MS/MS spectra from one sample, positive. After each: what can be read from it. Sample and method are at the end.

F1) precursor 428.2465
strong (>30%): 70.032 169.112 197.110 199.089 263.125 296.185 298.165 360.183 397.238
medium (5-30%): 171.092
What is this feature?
Precursor loses C5H8 to 360.183. Fragments with one fitting formula: 171.092 C11H11N2+. No formula scored well. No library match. RT 201 s.

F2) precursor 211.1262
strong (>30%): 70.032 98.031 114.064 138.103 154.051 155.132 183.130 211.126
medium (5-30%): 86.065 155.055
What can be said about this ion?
No formula scored well. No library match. RT 214 s.

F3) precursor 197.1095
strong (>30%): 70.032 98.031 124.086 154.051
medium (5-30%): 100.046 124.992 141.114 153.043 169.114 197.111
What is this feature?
Precursor loses CO to 169.114. No formula scored well. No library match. RT 215 s.

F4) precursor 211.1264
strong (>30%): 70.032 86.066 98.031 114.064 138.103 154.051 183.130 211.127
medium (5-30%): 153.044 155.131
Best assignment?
Precursor loses CO to 183.130. No formula scored well. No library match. RT 218 s.

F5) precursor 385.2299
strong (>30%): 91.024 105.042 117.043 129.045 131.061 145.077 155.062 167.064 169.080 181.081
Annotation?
Fragments with one fitting formula: 131.061 C8H7N2+, 129.045 C8H5N2+. No formula scored well. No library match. RT 219 s.

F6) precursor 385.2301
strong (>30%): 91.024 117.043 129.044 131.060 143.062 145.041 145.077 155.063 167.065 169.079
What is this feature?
Fragments with one fitting formula: 131.060 C8H7N2+, 129.044 C8H5N2+. No formula scored well. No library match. RT 221 s.

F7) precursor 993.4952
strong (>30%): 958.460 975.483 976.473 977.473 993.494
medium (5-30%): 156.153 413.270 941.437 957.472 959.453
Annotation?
Precursor loses H2O to 975.483, 2 H2O to 957.472. No formula scored well. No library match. RT 222 s.

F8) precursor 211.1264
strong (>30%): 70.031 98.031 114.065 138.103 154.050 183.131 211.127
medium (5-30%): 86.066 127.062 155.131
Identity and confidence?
Precursor loses CO to 183.131. No formula scored well. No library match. RT 223 s.

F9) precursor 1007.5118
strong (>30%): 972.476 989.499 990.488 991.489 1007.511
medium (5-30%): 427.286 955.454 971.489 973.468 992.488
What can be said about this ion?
Precursor loses H2O to 989.499, 2 H2O to 971.489. No formula scored well. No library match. RT 229 s.

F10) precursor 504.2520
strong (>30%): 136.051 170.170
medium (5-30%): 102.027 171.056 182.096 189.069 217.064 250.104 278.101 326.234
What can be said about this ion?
No formula scored well. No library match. RT 231 s.

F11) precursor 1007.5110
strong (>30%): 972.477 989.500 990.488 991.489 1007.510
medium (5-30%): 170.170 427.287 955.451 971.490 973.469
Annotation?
Precursor loses H2O to 989.500, 2 H2O to 971.490. No formula scored well. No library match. RT 232 s.

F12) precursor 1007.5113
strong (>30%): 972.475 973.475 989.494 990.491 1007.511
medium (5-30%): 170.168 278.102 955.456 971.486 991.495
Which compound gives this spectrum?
Precursor loses H2O + NH3 to 972.475. No formula scored well. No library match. RT 234 s.

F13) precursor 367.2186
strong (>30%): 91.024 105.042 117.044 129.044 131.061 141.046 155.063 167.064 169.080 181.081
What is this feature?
Fragments with one fitting formula: 131.061 C8H7N2+. No formula scored well. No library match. RT 235 s.

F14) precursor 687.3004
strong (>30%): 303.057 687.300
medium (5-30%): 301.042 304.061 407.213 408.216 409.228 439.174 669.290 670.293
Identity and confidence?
Ion C34H48NaO13+, likely [M+Na]+ of C34H48O13; structure open. RT 235 s.

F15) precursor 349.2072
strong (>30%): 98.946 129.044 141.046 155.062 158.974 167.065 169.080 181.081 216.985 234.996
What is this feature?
Fragments with one fitting formula: 129.044 C8H5N2+. No formula scored well. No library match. RT 236 s.

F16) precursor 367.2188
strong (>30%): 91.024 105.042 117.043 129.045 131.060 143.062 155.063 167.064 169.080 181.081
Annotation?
Fragments with one fitting formula: 131.060 C8H7N2+, 129.045 C8H5N2+. No formula scored well. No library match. RT 237 s.

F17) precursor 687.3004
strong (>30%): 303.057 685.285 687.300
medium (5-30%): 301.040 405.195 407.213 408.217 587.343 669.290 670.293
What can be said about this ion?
Ion formula probably C34H48NaO13+. A better scan would help confirm this. RT 239 s.

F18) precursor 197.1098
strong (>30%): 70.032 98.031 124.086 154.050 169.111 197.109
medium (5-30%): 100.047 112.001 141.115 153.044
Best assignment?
No formula scored well. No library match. RT 239 s.

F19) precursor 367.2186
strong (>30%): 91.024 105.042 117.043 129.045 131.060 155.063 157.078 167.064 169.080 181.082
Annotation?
Fragments with one fitting formula: 131.060 C8H7N2+, 129.045 C8H5N2+. No formula scored well. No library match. RT 254 s.

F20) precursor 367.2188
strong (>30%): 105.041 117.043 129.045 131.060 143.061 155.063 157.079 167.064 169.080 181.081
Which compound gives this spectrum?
Fragments with one fitting formula: 131.060 C8H7N2+, 129.045 C8H5N2+. No formula scored well. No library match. RT 256 s.

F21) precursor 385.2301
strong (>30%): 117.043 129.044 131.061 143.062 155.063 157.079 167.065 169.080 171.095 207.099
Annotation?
Fragments with one fitting formula: 131.061 C8H7N2+, 129.044 C8H5N2+. No formula scored well. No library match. RT 256 s.

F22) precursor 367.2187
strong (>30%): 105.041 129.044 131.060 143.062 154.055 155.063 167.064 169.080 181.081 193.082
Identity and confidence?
Fragments with one fitting formula: 131.060 C8H7N2+, 129.044 C8H5N2+. No formula scored well. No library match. RT 259 s.

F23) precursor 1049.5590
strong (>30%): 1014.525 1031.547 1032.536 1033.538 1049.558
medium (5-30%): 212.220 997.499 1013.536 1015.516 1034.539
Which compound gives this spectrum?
Ion formula probably C54H73N12O10+. A better scan would help confirm this. RT 259 s.

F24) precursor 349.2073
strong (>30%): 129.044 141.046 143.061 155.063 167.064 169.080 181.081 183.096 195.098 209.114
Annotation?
Fragments with one fitting formula: 129.044 C8H5N2+. No formula scored well. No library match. RT 259 s.

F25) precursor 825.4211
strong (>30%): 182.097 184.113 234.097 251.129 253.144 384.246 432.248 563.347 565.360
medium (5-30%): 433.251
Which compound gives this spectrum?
No formula scored well. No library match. RT 260 s.

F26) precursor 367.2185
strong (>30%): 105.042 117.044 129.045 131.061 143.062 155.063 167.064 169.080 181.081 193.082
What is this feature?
Fragments with one fitting formula: 131.061 C8H7N2+, 129.045 C8H5N2+. No formula scored well. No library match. RT 260 s.

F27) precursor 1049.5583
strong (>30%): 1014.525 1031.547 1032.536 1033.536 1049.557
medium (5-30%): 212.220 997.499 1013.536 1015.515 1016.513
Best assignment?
Ion formula probably C54H73N12O10+. A better scan would help confirm this. Confidence 0.78. RT 261 s.
Annotated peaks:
  1013.536 C54H69N12O8+ loss of 2 H2O
  1015.515 C53H67N12O9+ loss of CH6O
  1016.513 C54H68N10O10+•
  1031.547 C54H71N12O9+ loss of H2O
  1049.557 C54H73N12O10+ (precursor)

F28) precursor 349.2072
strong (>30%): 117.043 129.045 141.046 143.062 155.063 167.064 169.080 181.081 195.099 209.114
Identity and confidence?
Fragments with one fitting formula: 129.045 C8H5N2+. No formula scored well. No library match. RT 261 s.

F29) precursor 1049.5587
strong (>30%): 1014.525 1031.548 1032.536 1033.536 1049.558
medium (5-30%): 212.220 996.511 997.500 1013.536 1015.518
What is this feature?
Ion formula probably C54H73N12O10+. A better scan would help confirm this. Confidence 0.78. RT 262 s.
Annotated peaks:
  996.511 C54H66N11O8+ loss of 2 H2O + NH3
  1013.536 C54H69N12O8+ loss of 2 H2O
  1015.518 C53H67N12O9+ loss of CH6O
  1031.548 C54H71N12O9+ loss of H2O
  1033.536 C54H71N11O10+•
  1049.558 C54H73N12O10+ (precursor)

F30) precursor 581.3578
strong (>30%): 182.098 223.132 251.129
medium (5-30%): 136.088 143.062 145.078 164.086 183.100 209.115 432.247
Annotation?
No formula scored well. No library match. RT 270 s.

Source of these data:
Source: Bacillus sp.
Instrument: impact HD
Medium: TSB
Material: culture extract of skin isolate
Extract: SPE HLB, 100% MeOH elution
Setting: human skin isolate
Project: Human Skin Microbiome Isolates
MassIVE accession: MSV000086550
